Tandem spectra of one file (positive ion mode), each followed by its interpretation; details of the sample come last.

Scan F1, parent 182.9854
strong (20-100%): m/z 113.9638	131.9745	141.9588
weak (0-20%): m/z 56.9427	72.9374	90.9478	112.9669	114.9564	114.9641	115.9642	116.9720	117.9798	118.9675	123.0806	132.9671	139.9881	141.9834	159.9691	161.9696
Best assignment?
Likely inorganic or metal-containing ion. Elutes at 385 s.

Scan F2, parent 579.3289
strong (20-100%): m/z 152.9948 [C3H6O5P+]	180.9898 [C4H6O6P+]	219.0052 [C7H8O6P+]	235.0001 [C7H8O7P+]	244.9844 [C8H6O7P+]	262.9950 [C8H8O8P+]
weak (0-20%): m/z 55.0183 [C3H3O+]	57.0703 [C4H9+]	134.9842 [C3H4O4P+]	145.0051 [C5H6O3P+]	162.9790 [C4H4O5P+]	181.9931	188.9951 [C6H6O5P+]	191.0106 [C6H8O5P+]	207.0054 [C6H8O6P+]	216.9895 [C7H6O6P+]	237.0522 [C8H14O6P+]	263.9979	319.0574	375.1208	393.1308 [C16H26O9P+]	449.1934 [C20H34O9P+]
Identity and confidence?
C28H52O10P+; most likely C28H51O10P as [M+H]+. No structure assigned. Elutes at 403 s.
Candidates for C28H51O10P [M+H]+, with the chance of each: CCCCOC(=O)CC(C(=O)OCCCC)P(=O)(OCCCC)C(CC(=O)OCCCC)C(=O)OCCCC (in silico), p=0.18 | something else, p=0.82

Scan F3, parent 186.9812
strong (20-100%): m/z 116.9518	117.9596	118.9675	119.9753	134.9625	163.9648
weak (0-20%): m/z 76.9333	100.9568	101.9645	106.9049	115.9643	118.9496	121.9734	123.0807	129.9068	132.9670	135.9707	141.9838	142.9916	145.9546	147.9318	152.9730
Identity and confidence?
Likely inorganic or metal-containing ion. Elutes at 393 s.

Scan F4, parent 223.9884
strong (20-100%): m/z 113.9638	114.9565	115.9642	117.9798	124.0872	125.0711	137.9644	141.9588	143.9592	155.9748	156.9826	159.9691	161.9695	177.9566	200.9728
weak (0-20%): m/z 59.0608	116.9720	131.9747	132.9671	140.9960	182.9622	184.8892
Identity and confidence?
Likely inorganic or metal-containing ion. Elutes at 387 s.

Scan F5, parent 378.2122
strong (20-100%): m/z 55.0548 [C4H7+]	55.9309	57.0340 [C3H5O+]	57.0705 [C4H9+]	71.0494 [C4H7O+]	89.0598 [C4H9O2+]	90.9767	97.0649 [C6H9O+]	99.0442 [C5H7O2+]	101.0598 [C5H9O2+]	107.9668	109.0649 [C7H9O+]	111.0808 [C7H11O+]	113.0597 [C6H9O2+]	117.0906 [C6H13O2+]	123.0807 [C8H11O+]	151.0965 [C6H15O4+]	184.8894	189.0062	306.2795	335.9136	337.1671
Annotation?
Best ion formula, uncertain: C17H32NO8+. This spectrum alone may not be enough to confirm it. Elutes at 401 s.

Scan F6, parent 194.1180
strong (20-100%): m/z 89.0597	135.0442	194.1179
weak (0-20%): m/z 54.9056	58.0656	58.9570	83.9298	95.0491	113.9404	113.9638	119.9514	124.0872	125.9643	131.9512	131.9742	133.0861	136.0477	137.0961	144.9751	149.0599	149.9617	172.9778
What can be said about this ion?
The ion is C11H16NO2+. This scan alone may not settle the call. Elutes at 388 s.

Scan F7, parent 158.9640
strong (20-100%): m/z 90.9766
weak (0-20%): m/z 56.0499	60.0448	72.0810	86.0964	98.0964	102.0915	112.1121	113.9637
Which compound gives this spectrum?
Likely inorganic or metal-containing ion. This scan alone may not settle the call. Elutes at 404 s.

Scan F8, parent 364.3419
strong (20-100%): m/z 89.0597	151.0966 [C6H15O4+]
weak (0-20%): m/z 57.0704	85.1014	90.0632	90.9767	97.0650	107.0704 [C4H11O3+]	133.0862	152.0998	184.8899
What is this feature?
Tentatively 2-[2-(2-tetradecoxyethoxy)ethoxy]ethanol, CCCCCCCCCCCCCCOCCOCCOCCO or a related isomer (C20H42O4, [M+NH4]+). Class: Organooxygen compounds. Elutes at 399 s.
Candidates for C20H42O4 [M+NH4]+, with the chance of each: 2-[2-(2-tetradecoxyethoxy)ethoxy]ethanol, CCCCCCCCCCCCCCOCCOCCOCCO, p=0.59 | something else, p=0.41

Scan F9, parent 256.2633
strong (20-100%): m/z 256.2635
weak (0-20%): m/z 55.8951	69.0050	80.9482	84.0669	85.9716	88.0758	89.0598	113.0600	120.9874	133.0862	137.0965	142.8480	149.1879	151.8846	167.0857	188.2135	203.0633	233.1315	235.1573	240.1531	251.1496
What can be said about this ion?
The ion is C16H34NO+. This scan alone may not settle the call. Elutes at 390 s.

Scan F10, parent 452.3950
strong (20-100%): m/z 71.0858 [C5H11+]	89.0597	133.0861	239.1485 [C10H23O6+]
weak (0-20%): m/z 57.0703 [C4H9+]	59.0496 [C3H7O+]	83.0855 [C6H11+]	85.1013 [C6H13+]	90.9766	99.0441 [C5H7O2+]	103.0753 [C5H11O2+]	103.8636	111.1163 [C8H15+]	149.0232	151.0965 [C6H15O4+]	177.1119	184.8892	258.8868	277.1837	358.3471	385.1788	424.7835
Annotation?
Tentatively CCCCCCCCCCCCCCOCCOCCOCCOCCOCCO or a related isomer (C24H50O6, [M+NH4]+). Class: Organooxygen compounds. Elutes at 406 s.
Candidates for C24H50O6 [M+NH4]+, with the chance of each: CCCCCCCCCCCCCCOCCOCCOCCOCCOCCO, p=0.53 | something else, p=0.47

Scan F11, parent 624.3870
strong (20-100%): m/z 180.9897 [C4H6O6P+]	235.0001 [C7H8O7P+]	262.9950 [C8H8O8P+]
weak (0-20%): m/z 55.0183	57.0703 [C4H9+]	91.8888	101.0234	145.0056	152.9948 [C3H6O5P+]	162.9792 [C4H4O5P+]	191.0103 [C6H8O5P+]	199.0006	216.9897 [C7H6O6P+]	219.0050 [C7H8O6P+]	237.0519 [C8H14O6P+]	238.0558	244.9846 [C8H6O7P+]	263.9986	293.1137	319.0581 [C12H16O8P+]	375.1203	449.1928
Best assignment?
Best ion formula, uncertain: C30H59NO10P+. Elutes at 403 s.

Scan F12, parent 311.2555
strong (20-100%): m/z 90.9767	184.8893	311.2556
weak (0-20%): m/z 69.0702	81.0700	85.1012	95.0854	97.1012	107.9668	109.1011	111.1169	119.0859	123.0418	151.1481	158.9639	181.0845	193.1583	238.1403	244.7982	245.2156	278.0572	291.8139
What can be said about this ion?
The ion is C17H36NaO3+. Another ion of the same compound would help confirm this. Elutes at 387 s.

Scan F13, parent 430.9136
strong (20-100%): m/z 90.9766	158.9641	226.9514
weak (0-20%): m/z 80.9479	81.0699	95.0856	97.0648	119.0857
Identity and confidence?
Probably not a sample metabolite as such: salt cluster ion, C6H6O12Na7+. Elutes at 397 s.

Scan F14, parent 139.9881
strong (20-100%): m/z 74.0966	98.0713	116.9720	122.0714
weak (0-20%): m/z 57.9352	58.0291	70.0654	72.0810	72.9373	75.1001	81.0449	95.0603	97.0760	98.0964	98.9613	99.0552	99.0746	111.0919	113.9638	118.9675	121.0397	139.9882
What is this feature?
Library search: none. No formula scored well. Elutes at 405 s.

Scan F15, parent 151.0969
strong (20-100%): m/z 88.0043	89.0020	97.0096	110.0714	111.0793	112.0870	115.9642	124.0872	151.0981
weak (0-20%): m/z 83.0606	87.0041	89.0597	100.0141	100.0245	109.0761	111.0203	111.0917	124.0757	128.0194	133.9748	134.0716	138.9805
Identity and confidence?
The ion is C6H15O4+. This scan alone may not settle the call. Much of the strong signal is not assigned to this ion. Elutes at 400 s.
